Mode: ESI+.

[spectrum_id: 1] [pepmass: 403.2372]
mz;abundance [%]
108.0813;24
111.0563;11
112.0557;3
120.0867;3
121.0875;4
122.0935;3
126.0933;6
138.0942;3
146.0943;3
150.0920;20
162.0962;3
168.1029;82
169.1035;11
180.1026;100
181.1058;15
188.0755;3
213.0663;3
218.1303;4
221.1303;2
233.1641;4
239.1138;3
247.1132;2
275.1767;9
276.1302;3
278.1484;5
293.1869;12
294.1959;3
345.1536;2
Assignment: Best ion formula, uncertain: C21H31N4O4+. RT 311 s.
Annotated peaks: 108.0813 = C7H10N+; 111.0563 = C5H7N2O+; 150.0920 = C9H12NO+; 180.1026 = C10H14NO2+; 233.1641 = C14H21N2O+; 275.1767 = C16H23N2O2+; 278.1484 = C14H20N3O3+; 293.1869 = C16H25N2O3+

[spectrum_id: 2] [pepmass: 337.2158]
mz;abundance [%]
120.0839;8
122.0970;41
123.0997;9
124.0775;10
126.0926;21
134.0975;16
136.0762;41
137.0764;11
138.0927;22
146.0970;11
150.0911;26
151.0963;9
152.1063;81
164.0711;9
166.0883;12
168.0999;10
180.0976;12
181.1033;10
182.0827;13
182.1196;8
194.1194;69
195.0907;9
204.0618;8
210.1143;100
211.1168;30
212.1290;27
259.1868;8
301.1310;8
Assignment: By mass alone: 146.0970 C10H12N+, 136.0762 C8H10NO+, 122.0970 C8H12N+. Commonly read as 136.0762 (tyrosine immonium), though other structures fit. RT 313 s.

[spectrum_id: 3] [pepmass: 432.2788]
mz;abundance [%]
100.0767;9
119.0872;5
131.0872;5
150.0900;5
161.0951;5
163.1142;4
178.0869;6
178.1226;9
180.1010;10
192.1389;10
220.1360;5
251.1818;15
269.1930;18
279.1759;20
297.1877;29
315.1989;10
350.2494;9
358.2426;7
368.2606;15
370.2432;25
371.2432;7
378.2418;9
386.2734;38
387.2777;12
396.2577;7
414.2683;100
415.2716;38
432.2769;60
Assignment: Losses from the precursor: H2O to 414.2683, CH2O2 to 386.2734, CH2O2 + H2O to 368.2606. By mass alone: 100.0767 C5H10NO+. Ranked ion formulas (unconfirmed): C22H42NO5S+ (91% of fragment height). RT 314 s.

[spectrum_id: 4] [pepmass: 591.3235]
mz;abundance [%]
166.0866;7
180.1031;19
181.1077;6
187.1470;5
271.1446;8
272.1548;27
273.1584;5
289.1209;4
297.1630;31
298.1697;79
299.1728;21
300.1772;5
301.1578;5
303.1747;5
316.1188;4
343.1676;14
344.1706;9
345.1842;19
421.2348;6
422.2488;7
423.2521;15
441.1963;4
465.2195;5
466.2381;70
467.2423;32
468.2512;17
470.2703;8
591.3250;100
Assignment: Ranked ion formulas (unconfirmed): C28H52N2O7PS+ (100% of fragment height). RT 314 s.

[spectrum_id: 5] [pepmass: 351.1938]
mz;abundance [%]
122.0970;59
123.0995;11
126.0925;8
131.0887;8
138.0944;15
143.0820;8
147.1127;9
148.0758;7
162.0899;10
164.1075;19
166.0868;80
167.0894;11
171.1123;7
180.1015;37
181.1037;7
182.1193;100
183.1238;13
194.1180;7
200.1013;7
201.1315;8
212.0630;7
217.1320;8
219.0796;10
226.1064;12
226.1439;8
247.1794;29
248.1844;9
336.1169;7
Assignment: By mass alone: 164.1075 C10H14NO+, 122.0970 C8H12N+. RT 315 s.

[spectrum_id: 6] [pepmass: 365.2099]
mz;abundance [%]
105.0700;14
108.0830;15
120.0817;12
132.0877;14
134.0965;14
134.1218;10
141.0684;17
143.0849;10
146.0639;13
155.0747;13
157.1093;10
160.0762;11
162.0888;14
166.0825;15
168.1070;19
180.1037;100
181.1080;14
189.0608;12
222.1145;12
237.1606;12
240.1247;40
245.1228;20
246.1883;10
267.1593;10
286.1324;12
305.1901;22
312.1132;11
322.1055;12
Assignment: Losses from the precursor: C2H4O2 to 305.1901. By mass alone: 143.0849 C11H11+, 134.0965 C9H12N+, 120.0817 C8H10N+, 105.0700 C8H9+. RT 327 s.

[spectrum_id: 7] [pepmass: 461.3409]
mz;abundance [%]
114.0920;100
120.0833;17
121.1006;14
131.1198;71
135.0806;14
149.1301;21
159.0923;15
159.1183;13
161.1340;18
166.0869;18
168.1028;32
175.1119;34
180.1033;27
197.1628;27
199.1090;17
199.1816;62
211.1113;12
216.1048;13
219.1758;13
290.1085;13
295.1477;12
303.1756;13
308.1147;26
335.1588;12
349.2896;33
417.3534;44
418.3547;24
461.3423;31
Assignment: By mass alone: 168.1028 C9H14NO2+, 121.1006 C9H13+, 114.0920 C6H12NO+. RT 332 s.

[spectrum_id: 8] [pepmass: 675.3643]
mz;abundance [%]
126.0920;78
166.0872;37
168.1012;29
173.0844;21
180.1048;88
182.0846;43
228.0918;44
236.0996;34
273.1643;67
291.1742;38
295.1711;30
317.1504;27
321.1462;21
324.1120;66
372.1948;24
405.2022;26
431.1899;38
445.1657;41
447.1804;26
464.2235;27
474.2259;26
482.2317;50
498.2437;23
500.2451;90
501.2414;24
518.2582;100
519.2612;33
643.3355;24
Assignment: Losses from the precursor: CH4O to 643.3355. By mass alone: 126.0920 C7H12NO+. RT 333 s.

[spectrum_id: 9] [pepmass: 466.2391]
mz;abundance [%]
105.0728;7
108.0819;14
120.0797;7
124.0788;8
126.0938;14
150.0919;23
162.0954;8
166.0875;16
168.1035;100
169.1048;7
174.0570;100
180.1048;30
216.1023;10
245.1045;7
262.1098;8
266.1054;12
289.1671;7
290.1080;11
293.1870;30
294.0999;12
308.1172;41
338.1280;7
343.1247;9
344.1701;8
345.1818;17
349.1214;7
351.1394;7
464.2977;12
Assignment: By mass alone: 150.0919 C9H12NO+, 108.0819 C7H10N+. RT 334 s.

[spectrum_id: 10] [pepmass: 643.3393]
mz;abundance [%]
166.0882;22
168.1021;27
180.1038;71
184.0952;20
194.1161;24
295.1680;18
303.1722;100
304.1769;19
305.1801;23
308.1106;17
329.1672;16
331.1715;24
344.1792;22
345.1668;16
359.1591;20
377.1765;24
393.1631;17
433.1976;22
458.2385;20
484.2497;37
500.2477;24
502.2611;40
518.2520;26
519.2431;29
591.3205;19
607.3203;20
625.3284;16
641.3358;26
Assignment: Losses from the precursor: H2O to 625.3284, 2 H2O to 607.3203. RT 338 s.

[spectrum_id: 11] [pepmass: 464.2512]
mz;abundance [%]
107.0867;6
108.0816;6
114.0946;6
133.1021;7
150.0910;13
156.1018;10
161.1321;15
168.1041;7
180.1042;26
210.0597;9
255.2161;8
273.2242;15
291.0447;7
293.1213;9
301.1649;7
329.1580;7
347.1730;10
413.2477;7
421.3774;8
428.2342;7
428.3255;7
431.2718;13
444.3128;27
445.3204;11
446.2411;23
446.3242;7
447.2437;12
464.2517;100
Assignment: Losses from the precursor: H2O to 446.2411. By mass alone: 161.1321 C12H17+, 133.1021 C10H13+, 108.0816 C7H10N+. RT 341 s.

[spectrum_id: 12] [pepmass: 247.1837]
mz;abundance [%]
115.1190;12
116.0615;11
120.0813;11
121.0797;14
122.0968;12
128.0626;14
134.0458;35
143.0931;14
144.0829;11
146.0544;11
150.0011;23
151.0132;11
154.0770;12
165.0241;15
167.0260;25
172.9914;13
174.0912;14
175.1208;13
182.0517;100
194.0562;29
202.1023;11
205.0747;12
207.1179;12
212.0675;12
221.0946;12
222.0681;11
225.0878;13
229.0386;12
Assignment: Not annotated. RT 346 s.

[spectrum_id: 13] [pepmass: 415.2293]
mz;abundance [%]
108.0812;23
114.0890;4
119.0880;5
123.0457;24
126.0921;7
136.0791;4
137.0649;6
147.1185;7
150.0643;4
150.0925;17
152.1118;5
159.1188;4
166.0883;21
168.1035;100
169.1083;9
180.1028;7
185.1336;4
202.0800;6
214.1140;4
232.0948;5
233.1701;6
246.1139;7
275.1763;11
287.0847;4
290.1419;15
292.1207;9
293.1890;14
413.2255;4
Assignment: By mass alone: 126.0921 C7H12NO+, 108.0812 C7H10N+. RT 350 s.

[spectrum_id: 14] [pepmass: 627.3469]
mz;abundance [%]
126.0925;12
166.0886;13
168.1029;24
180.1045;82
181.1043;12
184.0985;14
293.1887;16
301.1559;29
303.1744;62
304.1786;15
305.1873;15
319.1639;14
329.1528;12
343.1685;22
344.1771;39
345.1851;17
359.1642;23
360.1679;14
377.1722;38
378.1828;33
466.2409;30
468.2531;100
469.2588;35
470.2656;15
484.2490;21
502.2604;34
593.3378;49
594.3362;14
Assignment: By mass alone: 168.1029 C9H14NO2+. Ranked ion formulas (unconfirmed): C35H51N2O6S+ (100% of fragment height). RT 351 s.

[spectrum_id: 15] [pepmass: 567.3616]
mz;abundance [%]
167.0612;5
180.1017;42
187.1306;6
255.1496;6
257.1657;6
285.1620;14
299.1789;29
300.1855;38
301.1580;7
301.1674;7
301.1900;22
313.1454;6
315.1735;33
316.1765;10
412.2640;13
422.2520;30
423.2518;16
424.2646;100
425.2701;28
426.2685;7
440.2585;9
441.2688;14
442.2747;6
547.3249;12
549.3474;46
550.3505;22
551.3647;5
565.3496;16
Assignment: Losses from the precursor: H2O to 549.3474. Ranked ion formulas (unconfirmed): C28H52N2NaO8+ (87% of fragment height). RT 351 s.

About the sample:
Organisms in the study include: Homo sapiens, Rattus norvegicus
Acquired on: maXis
Preparation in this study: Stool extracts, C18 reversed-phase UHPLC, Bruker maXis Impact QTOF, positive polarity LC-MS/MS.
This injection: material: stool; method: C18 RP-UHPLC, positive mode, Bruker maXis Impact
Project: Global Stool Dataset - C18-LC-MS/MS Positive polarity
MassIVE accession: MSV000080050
